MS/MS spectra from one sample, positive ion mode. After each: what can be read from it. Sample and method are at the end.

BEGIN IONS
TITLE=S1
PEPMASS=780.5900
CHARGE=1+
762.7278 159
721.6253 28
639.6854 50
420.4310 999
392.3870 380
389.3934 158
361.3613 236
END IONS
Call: Ion formula probably C45H83NO7P+. Elutes at 61.9 min.
Peak formulas, by exact mass: m/z 392.3870 C26H50NO+

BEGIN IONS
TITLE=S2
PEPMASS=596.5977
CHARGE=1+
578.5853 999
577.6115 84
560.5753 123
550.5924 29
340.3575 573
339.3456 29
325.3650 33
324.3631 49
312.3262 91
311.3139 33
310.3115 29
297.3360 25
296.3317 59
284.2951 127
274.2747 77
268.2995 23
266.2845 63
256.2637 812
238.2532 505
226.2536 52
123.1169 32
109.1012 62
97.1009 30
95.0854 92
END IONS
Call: Likely the lipid Cer 38:0;O2 (C38H77NO3, [M+H]+). Confidence 0.80. Elutes at 62.6 min.
Peak formulas, by exact mass: m/z 95.0854 C7H11+; m/z 109.1012 C8H13+; m/z 226.2536 C15H32N+; m/z 238.2532 C16H32N+; m/z 256.2637 C16H34NO+; m/z 266.2845 C18H36N+; m/z 274.2747 C16H36NO2+; m/z 284.2951 C18H38NO+; m/z 296.3317 C20H42N+; m/z 312.3262 C20H42NO+; m/z 324.3631 C22H46N+; m/z 340.3575 C22H46NO+; m/z 560.5753 C38H74NO+; m/z 578.5853 C38H76NO2+

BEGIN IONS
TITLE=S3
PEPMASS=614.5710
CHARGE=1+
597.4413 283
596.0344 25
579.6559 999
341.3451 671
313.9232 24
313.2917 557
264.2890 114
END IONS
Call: Ion formula probably C37H76NO5+. This scan alone may not settle the call. Much of the strong signal is not assigned to this ion. Elutes at 63.3 min.

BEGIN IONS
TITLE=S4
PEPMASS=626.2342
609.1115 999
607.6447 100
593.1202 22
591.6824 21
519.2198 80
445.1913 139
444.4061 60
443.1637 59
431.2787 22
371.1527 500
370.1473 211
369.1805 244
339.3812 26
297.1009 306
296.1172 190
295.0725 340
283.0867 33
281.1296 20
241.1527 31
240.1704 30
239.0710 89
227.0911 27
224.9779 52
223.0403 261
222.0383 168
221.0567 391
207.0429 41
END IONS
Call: Reads as siloxane background ion. This scan alone may not settle the call. Confidence 0.93. Elutes at 61.8 min.

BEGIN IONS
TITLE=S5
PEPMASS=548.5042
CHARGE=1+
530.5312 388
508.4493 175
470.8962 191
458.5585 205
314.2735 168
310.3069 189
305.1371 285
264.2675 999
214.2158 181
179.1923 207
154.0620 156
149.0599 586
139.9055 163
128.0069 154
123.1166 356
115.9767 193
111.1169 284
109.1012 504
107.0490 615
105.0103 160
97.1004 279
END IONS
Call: Ion formula probably C35H66NO3+. This scan alone may not settle the call. Confidence 0.71. Elutes at 62.2 min.
Structure candidates for C35H62O3 [M+NH4]+, most likely first: Irganox 1076, CCCCCCCCCCCCCCCCCCOC(=O)CCc1cc(C(C)(C)C)c(O)c(C(C)(C)C)c1 (0.10); hexacosyl 3-(4-hydroxyphenyl)propanoate, CCCCCCCCCCCCCCCCCCCCCCCCCCOC(=O)CCc1ccc(O)cc1 (0.03); something else (0.87)
Peak formulas, by exact mass: m/z 97.1004 C7H13+; m/z 107.0490 C7H7O+; m/z 109.1012 C8H13+; m/z 111.1169 C8H15+; m/z 123.1166 C9H15+; m/z 149.0599 C9H9O2+; m/z 154.0620 C8H10O3+•; m/z 214.2158 C13H28NO+; m/z 264.2675 C18H34N+

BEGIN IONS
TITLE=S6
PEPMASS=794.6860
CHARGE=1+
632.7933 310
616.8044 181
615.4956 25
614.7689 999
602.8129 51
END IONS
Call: The ion is C48H92NO7+. This scan alone may not settle the call. Much of the strong signal is not assigned to this ion. Elutes at 63.4 min.

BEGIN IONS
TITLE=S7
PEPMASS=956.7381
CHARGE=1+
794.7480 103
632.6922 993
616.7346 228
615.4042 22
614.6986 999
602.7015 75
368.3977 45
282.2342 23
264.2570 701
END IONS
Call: The ion is C54H102NO12+. This scan alone may not settle the call. Elutes at 62.4 min.

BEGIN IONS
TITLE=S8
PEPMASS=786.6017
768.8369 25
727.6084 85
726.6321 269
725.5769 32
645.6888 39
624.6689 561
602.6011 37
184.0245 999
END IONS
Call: Ion formula probably C44H85NO8P+. This scan alone may not settle the call. Confidence 0.69. Elutes at 62.0 min.
Peak formulas, by exact mass: m/z 184.0245 C7H6NO5+

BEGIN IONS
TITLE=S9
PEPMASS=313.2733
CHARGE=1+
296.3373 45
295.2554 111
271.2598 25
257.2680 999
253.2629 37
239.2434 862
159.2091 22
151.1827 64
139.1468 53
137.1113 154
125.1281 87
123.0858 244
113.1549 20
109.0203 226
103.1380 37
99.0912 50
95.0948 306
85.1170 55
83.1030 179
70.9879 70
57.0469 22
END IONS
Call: The ion is C19H37O3+. This scan alone may not settle the call. Much of the strong signal is not assigned to this ion. Elutes at 63.4 min.

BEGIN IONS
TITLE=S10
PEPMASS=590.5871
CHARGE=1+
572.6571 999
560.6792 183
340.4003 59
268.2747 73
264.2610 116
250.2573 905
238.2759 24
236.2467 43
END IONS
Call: Ion formula probably C39H76NO2+. Much of the strong signal is not assigned to this ion. Elutes at 62.9 min.

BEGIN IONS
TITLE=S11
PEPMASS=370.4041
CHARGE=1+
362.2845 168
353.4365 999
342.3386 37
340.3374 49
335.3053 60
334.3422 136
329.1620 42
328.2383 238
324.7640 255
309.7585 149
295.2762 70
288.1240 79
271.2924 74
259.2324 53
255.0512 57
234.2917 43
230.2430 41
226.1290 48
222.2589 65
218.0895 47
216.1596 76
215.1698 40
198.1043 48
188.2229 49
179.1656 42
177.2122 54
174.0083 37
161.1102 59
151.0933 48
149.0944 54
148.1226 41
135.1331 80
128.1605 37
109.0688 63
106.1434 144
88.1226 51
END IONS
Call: The ion is C24H52NO+. This scan alone may not settle the call. Much of the strong signal is not assigned to this ion. Elutes at 63.1 min.

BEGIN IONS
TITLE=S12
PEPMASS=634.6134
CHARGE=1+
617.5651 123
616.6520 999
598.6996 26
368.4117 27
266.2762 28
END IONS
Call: The ion is C41H80NO3+. This scan alone may not settle the call. Much of the strong signal is not assigned to this ion. Elutes at 62.8 min.

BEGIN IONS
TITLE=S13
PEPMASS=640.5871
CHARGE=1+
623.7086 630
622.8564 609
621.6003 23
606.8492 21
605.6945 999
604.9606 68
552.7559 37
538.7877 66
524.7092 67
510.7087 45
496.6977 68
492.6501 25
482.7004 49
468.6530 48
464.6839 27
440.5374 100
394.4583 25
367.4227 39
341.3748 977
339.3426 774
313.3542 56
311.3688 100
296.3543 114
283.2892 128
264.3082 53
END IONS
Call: Ion formula probably C39H78NO5+. Much of the strong signal is not assigned to this ion. Elutes at 63.5 min.

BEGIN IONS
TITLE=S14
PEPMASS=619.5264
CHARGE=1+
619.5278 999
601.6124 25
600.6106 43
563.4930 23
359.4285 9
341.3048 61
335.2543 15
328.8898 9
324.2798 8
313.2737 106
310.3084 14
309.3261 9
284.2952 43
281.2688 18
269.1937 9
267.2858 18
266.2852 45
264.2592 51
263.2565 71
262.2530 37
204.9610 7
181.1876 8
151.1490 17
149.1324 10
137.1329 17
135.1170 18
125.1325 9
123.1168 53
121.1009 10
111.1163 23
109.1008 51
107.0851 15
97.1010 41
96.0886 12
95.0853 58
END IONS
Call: Ion formula probably C37H72NaO5+. Elutes at 63.3 min.
Peak formulas, by exact mass: m/z 95.0853 C7H11+; m/z 97.1010 C7H13+; m/z 107.0851 C8H11+; m/z 109.1008 C8H13+; m/z 111.1163 C8H15+; m/z 121.1009 C9H13+; m/z 123.1168 C9H15+; m/z 125.1325 C9H17+; m/z 135.1170 C10H15+; m/z 137.1329 C10H17+; m/z 149.1324 C11H17+; m/z 151.1490 C11H19+; m/z 313.2737 C19H37O3+; m/z 335.2543 C19H36NaO3+; m/z 341.3048 C21H41O3+; m/z 619.5278 C37H72NaO5+ (precursor)

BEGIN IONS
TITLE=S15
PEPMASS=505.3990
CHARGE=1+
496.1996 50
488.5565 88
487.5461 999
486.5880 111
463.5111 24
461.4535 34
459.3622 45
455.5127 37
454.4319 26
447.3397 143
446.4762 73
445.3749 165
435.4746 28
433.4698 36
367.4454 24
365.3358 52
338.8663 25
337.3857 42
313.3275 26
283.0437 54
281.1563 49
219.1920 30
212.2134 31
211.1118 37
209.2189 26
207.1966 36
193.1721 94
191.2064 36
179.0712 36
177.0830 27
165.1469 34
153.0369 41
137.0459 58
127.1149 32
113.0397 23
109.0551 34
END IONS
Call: Ion formula probably C30H53N2O4+. This scan alone may not settle the call. Much of the strong signal is not assigned to this ion. Elutes at 62.3 min.

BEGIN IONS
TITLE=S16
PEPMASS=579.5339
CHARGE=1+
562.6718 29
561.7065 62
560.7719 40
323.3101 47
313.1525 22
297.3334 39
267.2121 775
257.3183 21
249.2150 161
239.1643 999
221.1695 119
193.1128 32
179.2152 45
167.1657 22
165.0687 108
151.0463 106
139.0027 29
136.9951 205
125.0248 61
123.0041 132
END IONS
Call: The ion is C37H71O4+. This scan alone may not settle the call. Elutes at 63.3 min.

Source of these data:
Source: Homo sapiens
Acquired on: LTQ Orbitrap Velos
Study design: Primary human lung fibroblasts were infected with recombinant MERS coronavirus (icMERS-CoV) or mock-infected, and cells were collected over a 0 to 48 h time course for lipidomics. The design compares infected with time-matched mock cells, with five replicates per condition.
This injection: treatment: icMERS-CoV infection; method: lipidomics LC-MS/MS, positive mode, HSS T3, LTQ Orbitrap Velos; material: primary lung fibroblasts; time: 36 h
Dataset: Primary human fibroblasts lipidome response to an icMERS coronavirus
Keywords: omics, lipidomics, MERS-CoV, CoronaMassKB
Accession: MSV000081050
